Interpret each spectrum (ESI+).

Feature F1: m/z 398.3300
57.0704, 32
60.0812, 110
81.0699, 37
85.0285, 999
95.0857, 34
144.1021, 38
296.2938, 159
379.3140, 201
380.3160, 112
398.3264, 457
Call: Best ion formula, uncertain: C23H44NO4+. Estimated probability 0.80. Eluted at 5.1 min.
Peak formulas, by exact mass: 60.0812 = C3H10N+ | 85.0285 = C4H5O2+ | 296.2938 = C19H38NO+ (C4H6O3 lost) | 380.3160 = C23H42NO3+ (H2O lost) | 398.3264 = C23H44NO4+ (precursor)

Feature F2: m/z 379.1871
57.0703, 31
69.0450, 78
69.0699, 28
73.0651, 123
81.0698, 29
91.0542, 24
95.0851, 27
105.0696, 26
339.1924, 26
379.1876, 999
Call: Best ion formula, uncertain: C22H28NaO4+. Estimated probability 0.58. Eluted at 5.1 min.
Peak formulas, by exact mass: 57.0703 = C4H9+ | 69.0699 = C5H9+ | 73.0651 = C4H9O+ | 81.0698 = C6H9+ | 91.0542 = C7H7+ | 95.0851 = C7H11+ | 105.0696 = C8H9+ | 379.1876 = C22H28NaO4+ (precursor)

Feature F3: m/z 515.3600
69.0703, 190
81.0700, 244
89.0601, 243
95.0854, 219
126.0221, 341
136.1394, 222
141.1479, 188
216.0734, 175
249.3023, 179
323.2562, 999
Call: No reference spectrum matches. Formula: undetermined. Small ions: 95.0854 C7H11+, 89.0601 C4H9O2+, 81.0700 C6H9+, 69.0703 C5H9+. Often a marker: 89.0601 (polyethylene glycol unit); isomers are possible. Eluted at 5.1 min.

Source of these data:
Species: Mus musculus
Instrument: Q Exactive
Preparation in this study: Fecal samples extracted and analysed by C18 reversed-phase UHPLC on a Thermo Q Exactive, positive-mode LC-MS/MS.
Latitude and longitude as deposited: 42.06 N, 87.67 W
Strain: C57BL/6N
Time: before sleep disruption
Material: feces
Medium: high-fat diet
Method: C18 RP UHPLC, Q Exactive, positive mode
Treatment: sleep disruption
Study: ONR MouseStudy
